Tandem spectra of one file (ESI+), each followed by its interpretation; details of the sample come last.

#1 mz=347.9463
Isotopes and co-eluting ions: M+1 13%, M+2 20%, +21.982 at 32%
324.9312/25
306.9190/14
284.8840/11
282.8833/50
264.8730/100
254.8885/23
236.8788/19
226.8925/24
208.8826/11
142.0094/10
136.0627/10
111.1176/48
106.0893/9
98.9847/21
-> Reads as inorganic or metal-containing ion. Estimated probability 0.80. tR 624 s. Energy setting: 30.

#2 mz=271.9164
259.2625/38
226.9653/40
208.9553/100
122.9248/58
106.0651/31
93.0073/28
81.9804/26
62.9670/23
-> Reads as inorganic or metal-containing ion. Estimated probability 0.65. tR 638 s. Energy setting: 30.

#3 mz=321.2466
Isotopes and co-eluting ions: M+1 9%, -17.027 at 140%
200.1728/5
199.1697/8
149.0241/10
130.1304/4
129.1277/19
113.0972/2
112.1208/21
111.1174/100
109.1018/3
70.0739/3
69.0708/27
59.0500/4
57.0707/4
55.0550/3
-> Likely formula C16H30O5 ([M+NH4]+, ion C16H34NO5+). The selected precursor is its M+1 isotope peak. Estimated probability 0.89. tR 675 s. Energy setting: 30.

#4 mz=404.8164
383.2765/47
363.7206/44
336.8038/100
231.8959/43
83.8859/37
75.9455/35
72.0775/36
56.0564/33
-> Reads as inorganic or metal-containing ion. Estimated probability 0.65. tR 692 s. Energy setting: 30.

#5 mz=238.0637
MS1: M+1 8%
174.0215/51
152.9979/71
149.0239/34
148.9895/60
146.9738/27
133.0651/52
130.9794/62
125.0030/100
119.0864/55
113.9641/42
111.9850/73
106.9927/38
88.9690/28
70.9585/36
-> No annotation. tR 702 s. Energy setting: 30.

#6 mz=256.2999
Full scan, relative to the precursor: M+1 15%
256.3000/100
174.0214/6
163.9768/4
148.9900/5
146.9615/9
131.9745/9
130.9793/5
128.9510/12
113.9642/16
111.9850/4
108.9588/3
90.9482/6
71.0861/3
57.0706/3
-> Tentative composition C17H38N+. The call may need more than this one scan. tR 725 s. Energy setting: 30.

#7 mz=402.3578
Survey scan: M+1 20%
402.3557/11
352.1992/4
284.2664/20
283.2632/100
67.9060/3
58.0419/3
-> Candidate ion formulas, none certain: C23H48NO4+ 0.68. tR 728 s. Energy setting: 30.

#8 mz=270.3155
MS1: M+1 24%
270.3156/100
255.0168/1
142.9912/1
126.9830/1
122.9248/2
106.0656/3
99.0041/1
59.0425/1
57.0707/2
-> Tentative composition C18H40N+. tR 730 s. Energy setting: 30.

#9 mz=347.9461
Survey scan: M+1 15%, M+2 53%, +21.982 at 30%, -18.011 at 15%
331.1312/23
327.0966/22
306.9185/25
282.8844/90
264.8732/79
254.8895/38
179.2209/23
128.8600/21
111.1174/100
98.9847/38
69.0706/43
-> Reads as inorganic or metal-containing ion. Estimated probability 0.80. tR 745 s. Energy setting: 30.

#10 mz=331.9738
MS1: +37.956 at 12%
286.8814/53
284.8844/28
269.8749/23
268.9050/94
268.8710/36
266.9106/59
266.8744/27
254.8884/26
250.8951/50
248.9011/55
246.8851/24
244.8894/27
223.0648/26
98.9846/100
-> Reads as inorganic or metal-containing ion. Estimated probability 0.80. tR 747 s. Energy setting: 30.

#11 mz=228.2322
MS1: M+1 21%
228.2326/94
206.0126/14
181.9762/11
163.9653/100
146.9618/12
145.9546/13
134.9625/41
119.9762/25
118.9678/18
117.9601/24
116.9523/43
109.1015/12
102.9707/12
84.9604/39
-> Reads as inorganic or metal-containing ion. Estimated probability 0.80. tR 753 s. Energy setting: 30.

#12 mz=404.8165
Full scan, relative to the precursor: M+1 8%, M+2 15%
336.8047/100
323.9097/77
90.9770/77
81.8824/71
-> Reads as inorganic or metal-containing ion. Estimated probability 0.65. tR 797 s. Energy setting: 30.

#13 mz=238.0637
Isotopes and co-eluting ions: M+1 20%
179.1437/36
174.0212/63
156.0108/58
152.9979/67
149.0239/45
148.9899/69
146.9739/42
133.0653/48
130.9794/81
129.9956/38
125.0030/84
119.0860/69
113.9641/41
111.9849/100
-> No annotation. tR 807 s. Energy setting: 30.

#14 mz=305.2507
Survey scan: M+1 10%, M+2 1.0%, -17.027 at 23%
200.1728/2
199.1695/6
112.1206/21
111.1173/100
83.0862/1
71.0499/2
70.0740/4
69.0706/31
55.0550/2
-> [M+NH4]+ of C16H30O4; best candidate, uncertain: 2,2,4-Trimethyl-1,3-pentadienol diisobutyrate, CC(C)C(=O)OCC(C)(C)C(OC(=O)C(C)C)C(C)C. The selected precursor is its M+1 isotope peak. Estimated probability 0.59. tR 820 s. Energy setting: 30.

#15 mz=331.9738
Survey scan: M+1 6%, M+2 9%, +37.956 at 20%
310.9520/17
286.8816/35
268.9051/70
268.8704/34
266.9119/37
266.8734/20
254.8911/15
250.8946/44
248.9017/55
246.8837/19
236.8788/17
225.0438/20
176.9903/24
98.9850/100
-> Reads as inorganic or metal-containing ion. Estimated probability 0.80. tR 825 s. Energy setting: 30.

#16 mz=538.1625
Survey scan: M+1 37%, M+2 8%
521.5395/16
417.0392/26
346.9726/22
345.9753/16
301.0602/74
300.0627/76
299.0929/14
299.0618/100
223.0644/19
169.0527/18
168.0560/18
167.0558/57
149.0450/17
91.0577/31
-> Unassigned. tR 836 s. Energy setting: 30.

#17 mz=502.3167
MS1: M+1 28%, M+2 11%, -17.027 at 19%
326.7372/8
259.9066/9
189.1138/9
171.1020/24 <C9H15O3+>
149.0962/48 <C10H13O+>
133.1017/100 <C10H13+>
127.0762/13 <C7H11O2+>
98.1207/8
85.0658/14 <C5H9O+>
66.0938/8
57.0707/7 <C4H9+>
-> [M+NH4]+ of C29H40O6, probably CCCc1ccc(C2OC(C(O)CO)C3OC(c4ccc(CCC)cc4)OC(CCC)C3O2)cc1. Class: Benzene and substituted derivatives. Estimated probability 0.80. tR 858 s. Energy setting: 30.
Structure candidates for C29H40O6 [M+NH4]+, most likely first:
  0.80 CCCc1ccc(C2OC(C(O)CO)C3OC(c4ccc(CCC)cc4)OC(CCC)C3O2)cc1
  0.20 none of these

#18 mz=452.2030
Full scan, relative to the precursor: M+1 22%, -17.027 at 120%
417.1689/13
380.8507/25
356.8148/19
343.1306/20 <C18H19N2O5+>
338.8023/51
334.8678/11
147.0421/10
132.0448/38 <C8H6NO+>
117.1062/10
106.0667/11
93.0554/100 <C3H9O3+>
90.9773/11
75.0448/59 <C3H7O2+>
57.0344/34 <C3H5O+>
-> Likely formula C21H26N2O8 ([M+NH4]+, ion C21H30N3O8+). Class: Benzene and substituted derivatives. A better scan would help confirm this. Estimated probability 0.88. tR 861 s. Energy setting: 30.
Structure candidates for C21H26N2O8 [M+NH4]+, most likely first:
  0.17 O=C(Nc1ccc(Cc2ccc(NC(=O)OCC(O)CO)cc2)cc1)OCC(O)CO (in silico)
  0.05 O=C(Nc1ccc(Cc2ccc(NC(=O)OC(CO)CO)cc2)cc1)OC(CO)CO
  0.78 none of these

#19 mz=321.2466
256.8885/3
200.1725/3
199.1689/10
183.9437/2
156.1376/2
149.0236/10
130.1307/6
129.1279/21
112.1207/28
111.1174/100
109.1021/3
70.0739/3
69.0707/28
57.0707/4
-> Likely formula C16H30O5 ([M+NH4]+, ion C16H34NO5+). The selected precursor is its M+1 isotope peak. Estimated probability 0.89. The spectrum may be mixed. tR 886 s. Energy setting: 30.

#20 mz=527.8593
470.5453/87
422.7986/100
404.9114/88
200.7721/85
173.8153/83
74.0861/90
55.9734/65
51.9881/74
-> Reads as inorganic or metal-containing ion. Estimated probability 0.65. tR 902 s. Energy setting: 30.

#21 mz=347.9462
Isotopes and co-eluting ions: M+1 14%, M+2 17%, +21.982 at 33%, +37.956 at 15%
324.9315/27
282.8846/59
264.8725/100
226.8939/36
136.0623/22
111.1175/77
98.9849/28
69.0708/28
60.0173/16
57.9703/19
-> Reads as inorganic or metal-containing ion. Estimated probability 0.80. tR 910 s. Energy setting: 30.

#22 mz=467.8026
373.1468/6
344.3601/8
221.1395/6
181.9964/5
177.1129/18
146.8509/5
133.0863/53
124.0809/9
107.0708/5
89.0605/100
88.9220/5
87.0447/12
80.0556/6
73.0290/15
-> No annotation. The spectrum may be mixed. tR 984 s. Energy setting: 30.

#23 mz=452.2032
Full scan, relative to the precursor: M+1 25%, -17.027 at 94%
403.9271/12
367.9318/13
342.1615/14
223.7784/12
193.8308/10
132.0447/29 <C8H6NO+>
124.1555/10
93.0554/100 <C3H9O3+>
75.0448/54 <C3H7O2+>
58.9017/9
57.0343/28 <C3H5O+>
-> Likely formula C21H26N2O8 ([M+NH4]+, ion C21H30N3O8+). Class: Benzene and substituted derivatives. A better scan would help confirm this. Estimated probability 0.88. tR 986 s. Energy setting: 30.
Structure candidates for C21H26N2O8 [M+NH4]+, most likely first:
  0.17 O=C(Nc1ccc(Cc2ccc(NC(=O)OCC(O)CO)cc2)cc1)OCC(O)CO (in silico)
  0.05 O=C(Nc1ccc(Cc2ccc(NC(=O)OC(CO)CO)cc2)cc1)OC(CO)CO
  0.78 none of these

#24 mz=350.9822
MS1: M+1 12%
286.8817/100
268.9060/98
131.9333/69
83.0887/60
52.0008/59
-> Reads as inorganic or metal-containing ion. Estimated probability 0.65. tR 1041 s. Energy setting: 30.

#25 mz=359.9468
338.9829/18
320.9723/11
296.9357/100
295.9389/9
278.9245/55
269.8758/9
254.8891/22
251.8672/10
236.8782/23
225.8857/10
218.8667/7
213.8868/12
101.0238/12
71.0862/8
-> Reads as inorganic or metal-containing ion. Estimated probability 0.80. tR 1042 s. Energy setting: 30.

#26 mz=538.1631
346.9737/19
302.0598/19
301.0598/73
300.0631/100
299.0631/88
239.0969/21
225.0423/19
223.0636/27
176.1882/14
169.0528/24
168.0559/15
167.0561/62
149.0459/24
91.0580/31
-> No annotation. The spectrum may be mixed. tR 1045 s. Energy setting: 30.

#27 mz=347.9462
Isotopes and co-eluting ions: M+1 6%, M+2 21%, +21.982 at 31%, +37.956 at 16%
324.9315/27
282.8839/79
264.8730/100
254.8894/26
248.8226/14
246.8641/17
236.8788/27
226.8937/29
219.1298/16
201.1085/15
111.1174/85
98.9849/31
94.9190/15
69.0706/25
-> Reads as inorganic or metal-containing ion. Estimated probability 0.80. tR 1060 s. Energy setting: 30.

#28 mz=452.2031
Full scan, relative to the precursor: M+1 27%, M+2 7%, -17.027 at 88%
270.0941/13 <C7H16N3O8+>
204.9964/13 <C4H3N3O7+•>
150.0552/14 <C8H8NO2+>
132.0448/38 <C8H6NO+>
93.0556/100 <C3H9O3+>
75.0449/59 <C3H7O2+>
57.0343/33 <C3H5O+>
-> Likely formula C21H26N2O8 ([M+NH4]+, ion C21H30N3O8+). Class: Benzene and substituted derivatives. A better scan would help confirm this. Estimated probability 0.88. tR 1146 s. Energy setting: 30.
Structure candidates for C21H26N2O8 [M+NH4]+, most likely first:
  0.17 O=C(Nc1ccc(Cc2ccc(NC(=O)OCC(O)CO)cc2)cc1)OCC(O)CO (in silico)
  0.05 O=C(Nc1ccc(Cc2ccc(NC(=O)OC(CO)CO)cc2)cc1)OC(CO)CO
  0.78 none of these

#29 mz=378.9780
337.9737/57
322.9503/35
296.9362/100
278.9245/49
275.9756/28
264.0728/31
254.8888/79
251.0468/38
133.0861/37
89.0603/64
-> Reads as inorganic or metal-containing ion. Estimated probability 0.80. The spectrum may be mixed. tR 1159 s. Energy setting: 30.

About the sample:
Source given for the study: Reticulitermes speratus
Acquired on: Q Exactive
Sample: tissue: Queen food; organism: Reticulitermes speratus; isolate: QF_MT548
Accession: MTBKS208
